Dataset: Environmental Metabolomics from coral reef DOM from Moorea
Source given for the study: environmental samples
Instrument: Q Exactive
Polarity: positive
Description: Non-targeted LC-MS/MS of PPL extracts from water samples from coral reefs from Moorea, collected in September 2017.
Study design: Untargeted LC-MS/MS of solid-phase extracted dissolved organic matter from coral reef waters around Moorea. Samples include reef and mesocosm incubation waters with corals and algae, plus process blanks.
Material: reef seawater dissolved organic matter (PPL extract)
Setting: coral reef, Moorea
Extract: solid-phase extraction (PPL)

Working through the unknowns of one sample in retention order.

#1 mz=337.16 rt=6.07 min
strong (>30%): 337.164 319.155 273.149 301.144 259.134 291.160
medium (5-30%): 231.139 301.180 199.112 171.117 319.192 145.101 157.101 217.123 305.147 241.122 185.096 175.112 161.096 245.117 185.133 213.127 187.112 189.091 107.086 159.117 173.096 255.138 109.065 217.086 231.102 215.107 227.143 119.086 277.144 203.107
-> Likely calcium adduct ion: CaC13H31NO4S+. (p = 0.70)

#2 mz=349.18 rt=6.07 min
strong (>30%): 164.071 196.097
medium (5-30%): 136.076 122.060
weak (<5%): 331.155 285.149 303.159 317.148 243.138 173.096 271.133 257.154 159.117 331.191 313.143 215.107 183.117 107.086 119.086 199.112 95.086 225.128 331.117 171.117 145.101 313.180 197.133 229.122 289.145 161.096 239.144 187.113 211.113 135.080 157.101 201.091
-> Low-mass fragments fit 136.076 C8H10NO+, 122.060 C7H8NO+.

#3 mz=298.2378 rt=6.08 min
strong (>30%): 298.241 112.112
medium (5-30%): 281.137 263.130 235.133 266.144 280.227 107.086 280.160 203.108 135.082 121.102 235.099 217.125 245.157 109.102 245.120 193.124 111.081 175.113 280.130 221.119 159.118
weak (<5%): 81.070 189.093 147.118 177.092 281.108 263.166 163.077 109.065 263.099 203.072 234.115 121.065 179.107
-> Low-mass fragments fit 112.112 C7H14N+, 111.081 C7H11O+, 107.086 C8H11+.

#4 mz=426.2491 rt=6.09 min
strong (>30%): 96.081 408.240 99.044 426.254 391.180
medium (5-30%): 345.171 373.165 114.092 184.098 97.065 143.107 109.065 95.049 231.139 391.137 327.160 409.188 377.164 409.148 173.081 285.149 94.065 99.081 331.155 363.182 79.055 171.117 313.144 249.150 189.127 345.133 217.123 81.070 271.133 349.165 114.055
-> Low-mass fragments fit 173.081 C8H13O4+, 171.117 C13H15+, 143.107 C8H15O2+, 114.092 C6H12NO+, 114.055 C5H8NO2+, 109.065 C7H9O+, 99.081 C6H11O+, 99.044 C5H7O2+, 97.065 C6H9O+, 96.081 C6H10N+, 95.049 C6H7O+, 94.065 C6H8N+, 81.070 C6H9+, 79.055 C6H7+.

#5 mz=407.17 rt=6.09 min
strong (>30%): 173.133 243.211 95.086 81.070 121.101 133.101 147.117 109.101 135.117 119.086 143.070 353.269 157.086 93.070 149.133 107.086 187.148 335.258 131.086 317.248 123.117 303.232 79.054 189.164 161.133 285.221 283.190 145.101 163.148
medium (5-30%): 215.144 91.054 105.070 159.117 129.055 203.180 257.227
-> Low-mass fragments fit 173.133 C13H17+, 163.148 C12H19+, 161.133 C12H17+, 159.117 C12H15+, 157.086 C8H13O3+, 149.133 C11H17+, 147.117 C11H15+, 145.101 C11H13+, 143.070 C7H11O3+, 135.117 C10H15+, 133.101 C10H13+, 131.086 C10H11+, 129.055 C6H9O3+, 123.117 C9H15+, 121.101 C9H13+, 119.086 C9H11+, 109.101 C8H13+, 107.086 C8H11+, 105.070 C8H9+, 95.086 C7H11+, 93.070 C7H9+, 91.054 C7H7+, 81.070 C6H9+, 79.054 C6H7+. Possible markers: 91.054 (benzyl or tropylium).

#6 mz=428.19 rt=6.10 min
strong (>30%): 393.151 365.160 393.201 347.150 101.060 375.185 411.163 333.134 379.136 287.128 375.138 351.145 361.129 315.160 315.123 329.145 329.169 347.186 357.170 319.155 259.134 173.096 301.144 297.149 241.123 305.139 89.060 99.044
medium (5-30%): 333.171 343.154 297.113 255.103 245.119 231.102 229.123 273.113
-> Low-mass fragments fit 101.060 C5H9O2+, 99.044 C5H7O2+, 89.060 C4H9O2+. Possible markers: 89.060 (polyethylene glycol unit).

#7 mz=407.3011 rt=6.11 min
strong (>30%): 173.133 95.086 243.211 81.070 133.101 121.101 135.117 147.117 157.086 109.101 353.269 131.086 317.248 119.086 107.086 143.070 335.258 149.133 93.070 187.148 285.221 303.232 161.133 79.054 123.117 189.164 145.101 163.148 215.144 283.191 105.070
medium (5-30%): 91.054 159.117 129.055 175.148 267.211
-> Low-mass fragments fit 173.133 C13H17+, 163.148 C12H19+, 161.133 C12H17+, 159.117 C12H15+, 157.086 C8H13O3+, 149.133 C11H17+, 147.117 C11H15+, 145.101 C11H13+, 143.070 C7H11O3+, 135.117 C10H15+, 133.101 C10H13+, 131.086 C10H11+, 129.055 C6H9O3+, 123.117 C9H15+, 121.101 C9H13+, 119.086 C9H11+, 109.101 C8H13+, 107.086 C8H11+, 105.070 C8H9+, 95.086 C7H11+, 93.070 C7H9+, 91.054 C7H7+, 81.070 C6H9+, 79.054 C6H7+. Possible markers: 91.054 (benzyl or tropylium).

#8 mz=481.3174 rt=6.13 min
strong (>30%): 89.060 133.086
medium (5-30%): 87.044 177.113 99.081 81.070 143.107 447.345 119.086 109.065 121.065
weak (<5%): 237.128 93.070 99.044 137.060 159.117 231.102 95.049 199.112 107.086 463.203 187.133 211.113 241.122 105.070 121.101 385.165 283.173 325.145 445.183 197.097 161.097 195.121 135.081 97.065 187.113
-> Low-mass fragments fit 143.107 C8H15O2+, 133.086 C6H13O3+, 121.065 C8H9O+, 119.086 C9H11+, 109.065 C7H9O+, 99.081 C6H11O+, 89.060 C4H9O2+, 87.044 C4H7O2+, 81.070 C6H9+. Possible markers: 133.086 (polyethylene glycol unit), 89.060 (polyethylene glycol unit).

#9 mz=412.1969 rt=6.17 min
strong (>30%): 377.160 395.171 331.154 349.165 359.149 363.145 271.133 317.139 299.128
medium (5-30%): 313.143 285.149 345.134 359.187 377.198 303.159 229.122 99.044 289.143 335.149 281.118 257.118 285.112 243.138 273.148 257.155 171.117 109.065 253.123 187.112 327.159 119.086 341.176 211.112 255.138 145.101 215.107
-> Low-mass fragments fit 171.117 C13H15+, 145.101 C11H13+, 119.086 C9H11+, 109.065 C7H9O+, 99.044 C5H7O2+.

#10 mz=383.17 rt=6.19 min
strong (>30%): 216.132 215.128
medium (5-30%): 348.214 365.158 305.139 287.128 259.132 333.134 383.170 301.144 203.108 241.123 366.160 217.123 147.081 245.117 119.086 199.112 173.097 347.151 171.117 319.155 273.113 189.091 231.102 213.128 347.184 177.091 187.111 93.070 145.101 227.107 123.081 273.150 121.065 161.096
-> Low-mass fragments fit 171.117 C13H15+, 145.101 C11H13+, 123.081 C8H11O+, 121.065 C8H9O+, 119.086 C9H11+, 93.070 C7H9+.

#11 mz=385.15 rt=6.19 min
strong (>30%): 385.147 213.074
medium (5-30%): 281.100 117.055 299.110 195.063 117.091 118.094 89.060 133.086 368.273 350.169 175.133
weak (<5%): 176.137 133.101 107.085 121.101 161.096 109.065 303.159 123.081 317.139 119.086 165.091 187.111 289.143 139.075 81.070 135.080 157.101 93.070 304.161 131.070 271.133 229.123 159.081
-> Low-mass fragments fit 161.096 C11H13O+, 157.101 C12H13+, 135.080 C9H11O+, 133.101 C10H13+, 133.086 C6H13O3+, 131.070 C6H11O3+, 123.081 C8H11O+, 121.101 C9H13+, 119.086 C9H11+, 117.091 C6H13O2+, 117.055 C5H9O3+, 109.065 C7H9O+, 107.085 C8H11+, 93.070 C7H9+, 89.060 C4H9O2+, 81.070 C6H9+. Possible markers: 133.086 (polyethylene glycol unit), 89.060 (polyethylene glycol unit).

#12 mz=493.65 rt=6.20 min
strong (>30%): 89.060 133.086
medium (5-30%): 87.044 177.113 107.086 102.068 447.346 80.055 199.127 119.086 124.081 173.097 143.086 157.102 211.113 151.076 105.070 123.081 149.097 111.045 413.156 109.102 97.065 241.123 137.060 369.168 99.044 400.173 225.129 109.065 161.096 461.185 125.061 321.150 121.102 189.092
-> Low-mass fragments fit 157.102 C12H13+, 151.076 C9H11O2+, 143.086 C11H11+, 137.060 C8H9O2+, 133.086 C6H13O3+, 123.081 C8H11O+, 121.102 C9H13+, 119.086 C9H11+, 111.045 C6H7O2+, 109.102 C8H13+, 109.065 C7H9O+, 107.086 C8H11+, 105.070 C8H9+, 99.044 C5H7O2+, 97.065 C6H9O+, 89.060 C4H9O2+, 87.044 C4H7O2+. Possible markers: 133.086 (polyethylene glycol unit), 89.060 (polyethylene glycol unit).

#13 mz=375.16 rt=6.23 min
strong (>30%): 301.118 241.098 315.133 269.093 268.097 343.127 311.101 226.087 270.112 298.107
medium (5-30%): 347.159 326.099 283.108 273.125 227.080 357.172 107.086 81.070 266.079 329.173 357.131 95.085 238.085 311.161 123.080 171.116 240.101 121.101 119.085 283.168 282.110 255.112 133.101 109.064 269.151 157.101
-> Likely metal adduct ion. (p = 0.60)

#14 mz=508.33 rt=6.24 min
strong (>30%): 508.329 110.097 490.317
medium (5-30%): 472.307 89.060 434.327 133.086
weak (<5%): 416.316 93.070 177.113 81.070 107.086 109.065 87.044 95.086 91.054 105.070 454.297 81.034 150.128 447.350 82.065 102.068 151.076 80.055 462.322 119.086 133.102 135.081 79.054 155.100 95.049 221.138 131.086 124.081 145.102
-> Low-mass fragments fit 133.086 C6H13O3+, 110.097 C7H12N+, 93.070 C7H9+, 89.060 C4H9O2+, 81.070 C6H9+. Possible markers: 89.060 (polyethylene glycol unit).

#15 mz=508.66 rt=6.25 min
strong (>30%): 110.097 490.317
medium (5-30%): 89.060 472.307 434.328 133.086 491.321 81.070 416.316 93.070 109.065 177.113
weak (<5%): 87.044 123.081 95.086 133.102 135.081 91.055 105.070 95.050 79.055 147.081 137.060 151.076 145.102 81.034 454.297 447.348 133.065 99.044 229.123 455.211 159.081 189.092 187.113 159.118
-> Low-mass fragments fit 133.086 C6H13O3+, 110.097 C7H12N+, 109.065 C7H9O+, 93.070 C7H9+, 89.060 C4H9O2+, 81.070 C6H9+. Possible markers: 89.060 (polyethylene glycol unit).

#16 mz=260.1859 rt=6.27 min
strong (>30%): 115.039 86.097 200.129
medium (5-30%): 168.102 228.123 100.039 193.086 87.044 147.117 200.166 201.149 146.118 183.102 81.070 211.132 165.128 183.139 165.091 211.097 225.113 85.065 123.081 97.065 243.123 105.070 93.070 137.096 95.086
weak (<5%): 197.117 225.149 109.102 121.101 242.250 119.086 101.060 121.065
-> Low-mass fragments fit 146.118 C7H16NO2+, 115.039 C5H7O3+, 100.039 C4H6NO2+, 97.065 C6H9O+, 95.086 C7H11+, 87.044 C4H7O2+, 86.097 C5H12N+, 85.065 C5H9O+, 81.070 C6H9+. Possible markers: 86.097 (leucine or isoleucine immonium).
